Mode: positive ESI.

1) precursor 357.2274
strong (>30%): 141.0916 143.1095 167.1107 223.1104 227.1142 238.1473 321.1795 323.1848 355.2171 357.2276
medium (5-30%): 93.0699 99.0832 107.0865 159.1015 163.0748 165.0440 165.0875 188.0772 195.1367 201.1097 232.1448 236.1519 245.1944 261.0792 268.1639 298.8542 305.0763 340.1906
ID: Fragments with one fitting formula: 107.0865 C8H11+. RT 250 s.

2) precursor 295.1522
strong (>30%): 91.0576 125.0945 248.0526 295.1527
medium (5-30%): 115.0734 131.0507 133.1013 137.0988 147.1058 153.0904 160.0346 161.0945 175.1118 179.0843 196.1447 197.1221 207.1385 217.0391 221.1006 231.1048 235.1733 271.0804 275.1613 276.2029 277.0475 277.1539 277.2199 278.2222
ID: Best ion formula, uncertain: C16H23O5+. The call may need more than this one scan. Some main peaks are unassigned, so the spectrum may be mixed. RT 267 s.

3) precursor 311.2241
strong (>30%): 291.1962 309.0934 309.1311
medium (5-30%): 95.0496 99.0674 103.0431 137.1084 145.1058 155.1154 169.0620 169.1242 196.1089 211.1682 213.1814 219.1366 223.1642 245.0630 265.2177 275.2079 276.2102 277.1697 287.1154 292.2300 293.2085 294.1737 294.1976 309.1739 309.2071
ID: Best ion formula, uncertain: C18H31O4+. A better scan would help confirm this. RT 274 s.

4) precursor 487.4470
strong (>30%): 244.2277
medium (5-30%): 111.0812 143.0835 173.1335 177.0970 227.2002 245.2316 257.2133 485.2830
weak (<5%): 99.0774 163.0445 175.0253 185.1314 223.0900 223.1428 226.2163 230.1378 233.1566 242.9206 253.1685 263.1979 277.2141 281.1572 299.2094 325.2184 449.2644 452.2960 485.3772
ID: Best ion formula, uncertain: C28H59N2O4+. This ion alone may not settle the call. RT 320 s.
Peak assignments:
- 277.2141: C13H29N2O4+
- 257.2133: C15H29O3+
- 244.2277: C14H30NO2+
- 230.1378: C11H20NO4+
- 227.2002: C14H27O2+
- 173.1335: C13H17+
- 143.0835: C6H11N2O2+
- 111.0812: C7H11O+

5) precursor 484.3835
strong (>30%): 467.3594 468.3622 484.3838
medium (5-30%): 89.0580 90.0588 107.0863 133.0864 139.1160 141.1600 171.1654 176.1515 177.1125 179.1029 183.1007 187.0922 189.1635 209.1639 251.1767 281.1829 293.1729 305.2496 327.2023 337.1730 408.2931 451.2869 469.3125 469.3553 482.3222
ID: Losses from the precursor: NH3 to 467.3594. Fragments with one fitting formula: 107.0863 C8H11+, 89.0580 C4H9O2+. Commonly read as 89.0580 (polyethylene glycol unit), though other structures fit. RT 355 s.

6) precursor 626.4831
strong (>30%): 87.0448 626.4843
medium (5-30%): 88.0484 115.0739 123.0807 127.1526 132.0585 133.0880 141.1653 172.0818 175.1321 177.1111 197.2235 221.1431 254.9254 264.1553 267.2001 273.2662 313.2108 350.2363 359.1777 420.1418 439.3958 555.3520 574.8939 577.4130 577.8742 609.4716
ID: Fragments with one fitting formula: 141.1653 C10H21+, 87.0448 C4H7O2+. RT 465 s.

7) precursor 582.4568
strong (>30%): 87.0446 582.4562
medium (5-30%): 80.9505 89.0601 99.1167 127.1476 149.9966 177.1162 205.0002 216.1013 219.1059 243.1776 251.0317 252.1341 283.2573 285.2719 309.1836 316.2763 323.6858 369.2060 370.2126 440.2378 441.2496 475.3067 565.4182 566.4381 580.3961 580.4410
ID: Fragments with one fitting formula: 127.1476 C9H19+, 99.1167 C7H15+, 89.0601 C4H9O2+, 87.0446 C4H7O2+. Commonly read as 89.0601 (polyethylene glycol unit), though other structures fit. RT 468 s.

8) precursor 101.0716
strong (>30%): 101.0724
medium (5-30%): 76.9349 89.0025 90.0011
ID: Best ion formula, uncertain: C4H9N2O+. A better scan would help confirm this. RT 598 s.

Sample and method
Species: Homo sapiens
Instrument: maXis
Material: skin swab, lower back
Time: Week 10
Clinical group: healthy
Method: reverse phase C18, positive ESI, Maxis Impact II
Study: Lululemon clothes study
